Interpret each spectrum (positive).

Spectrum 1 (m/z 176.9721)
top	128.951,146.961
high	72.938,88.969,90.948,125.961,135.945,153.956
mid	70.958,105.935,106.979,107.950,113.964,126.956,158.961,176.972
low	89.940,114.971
Reads as inorganic or metal-containing ion. Estimated probability 0.80. Eluted at 81 s.

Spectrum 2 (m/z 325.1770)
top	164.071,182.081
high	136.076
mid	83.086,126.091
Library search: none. Tentative formulas, best first: C16H25N2O5+ 0.16. Fragments with one fitting formula: 136.076 C8H10NO+, 126.091 C7H12NO+, 83.086 C6H11+. Often a marker: 136.076 (tyrosine immonium); isomers are possible. Eluted at 84 s.

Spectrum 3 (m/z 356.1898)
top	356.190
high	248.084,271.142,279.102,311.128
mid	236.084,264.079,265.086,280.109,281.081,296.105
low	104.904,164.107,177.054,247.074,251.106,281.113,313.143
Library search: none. Formula: undetermined. Fragments with one fitting formula: 164.107 C10H14NO+. Eluted at 98 s.

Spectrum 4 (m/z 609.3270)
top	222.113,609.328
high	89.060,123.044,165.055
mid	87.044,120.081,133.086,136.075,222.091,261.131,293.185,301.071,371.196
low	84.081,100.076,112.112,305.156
C33H45N4O7+; most likely C33H44N4O7 as [M+H]+. No structure assigned. Estimated probability 0.71. Eluted at 134 s.
Fragment ions: 609.328 C33H45N4O7+ precursor; 371.196 C21H27N2O4+; 301.071 C16H13O6+; 222.113 C12H16NO3+; 222.091 C15H12NO+; 165.055 C9H9O3+; 136.075 C8H10NO+; 123.044 C7H7O2+; 120.081 C8H10N+; 87.044 C4H7O2+

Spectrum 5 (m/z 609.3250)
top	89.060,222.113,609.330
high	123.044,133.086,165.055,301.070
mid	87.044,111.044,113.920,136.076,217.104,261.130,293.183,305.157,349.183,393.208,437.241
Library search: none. Formula: undetermined. Fragments with one fitting formula: 136.076 C8H10NO+, 133.086 C6H13O3+, 123.044 C7H7O2+, 111.044 C6H7O2+, 89.060 C4H9O2+, 87.044 C4H7O2+. Often a marker: 133.086 (polyethylene glycol unit), 89.060 (polyethylene glycol unit); isomers are possible. Eluted at 135 s.

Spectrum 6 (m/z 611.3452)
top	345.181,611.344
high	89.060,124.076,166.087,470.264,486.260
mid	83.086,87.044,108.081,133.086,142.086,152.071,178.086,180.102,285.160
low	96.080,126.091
C33H47N4O7+; most likely C33H46N4O7 as [M+H]+. No structure assigned. Class: Tetrapyrroles and derivatives. Estimated probability 0.84. Eluted at 148 s.
Chance of each structure for C33H46N4O7 [M+H]+: CCC1C(C=C2NC(Cc3[nH]c(CC4NC(=O)C(C(C)O)=C4C)c(C)c3CCC(=O)O)=C(CCC(=O)O)C2C)NC(=O)C1C, p=0.09; CCC1C(CC2=NC(Cc3[nH]c(CC4NC(=O)C(CCO)=C4C)c(C)c3CCC(=O)O)C(CCC(=O)O)=C2C)NC(=O)C1C (in silico), p=0.07; CCC1=C(C)C(Cc2[nH]c(Cc3[nH]c(CC4NC(=O)C(C)C4CCO)c(C)c3CCC(=O)O)c(CCC(=O)O)c2C)NC1=O (in silico), p=0.04; something else, p=0.80
Fragment ions: 611.344 C33H47N4O7+ precursor; 486.260 C26H36N3O6+; 470.264 C26H36N3O5+; 345.181 C19H25N2O4+; 285.160 C17H21N2O2+; 180.102 C10H14NO2+; 178.086 C10H12NO2+; 166.087 C9H12NO2+; 152.071 C8H10NO2+; 142.086 C7H12NO2+; 124.076 C7H10NO+; 108.081 C7H10N+; 87.044 C4H7O2+; 83.086 C6H11+

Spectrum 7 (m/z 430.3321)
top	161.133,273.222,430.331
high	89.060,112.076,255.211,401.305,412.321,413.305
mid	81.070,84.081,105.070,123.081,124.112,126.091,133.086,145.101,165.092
C27H44NO3+; most likely C27H43NO3 as [M+H]+. No structure assigned. Class: Steroids and steroid derivatives. Estimated probability 0.88. Eluted at 159 s.
Chance of each structure for C27H43NO3 [M+H]+: CC1CNC2(OC3CC4C5CCC6CC(O)CCC6(C)C5CCC4(C)C3C2C)C(=O)C1 (in silico), p=0.10; CC1CNC2C(C)C3CCC4C5CCC6CC(O)CCC6(C)C5CC4(C)C3OC23OC13, p=0.03; something else, p=0.87
Fragment ions: 430.331 C27H44NO3+ precursor; 413.305 C27H41O3+ loss of NH3; 412.321 C27H42NO2+ loss of H2O; 401.305 C26H41O3+ loss of CH3N; 273.222 C19H29O+; 255.211 C19H27+; 165.092 C10H13O2+; 161.133 C12H17+; 145.101 C11H13+; 126.091 C7H12NO+; 124.112 C8H14N+; 123.081 C8H11O+; 112.076 C6H10NO+; 105.070 C8H9+; 84.081 C5H10N+; 81.070 C6H9+

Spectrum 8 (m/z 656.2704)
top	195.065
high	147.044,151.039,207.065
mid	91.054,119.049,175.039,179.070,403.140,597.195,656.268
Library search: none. Tentative formulas, best first: C34H42NO12+ 0.55. If C34H42NO12+: fragments: 403.140 C21H23O8+, 207.065 C11H11O4+, 195.065 C10H11O4+, 179.070 C10H11O3+, 175.039 C10H7O3+, 151.039 C8H7O3+, 147.044 C9H7O2+, 119.049 C8H7O+, 91.054 C7H7+. Eluted at 168 s.

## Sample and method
The study covers: Homo sapiens, Solanum lycopersicum
Mass spectrometer: Q Exactive
Group: mixture percent fecal 1_fecal 2_tomato_serum: 50_50_0_0
Material: mixture of extracts
Method: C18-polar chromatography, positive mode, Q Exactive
Extract: 70/30 methanol/water, SPE
Data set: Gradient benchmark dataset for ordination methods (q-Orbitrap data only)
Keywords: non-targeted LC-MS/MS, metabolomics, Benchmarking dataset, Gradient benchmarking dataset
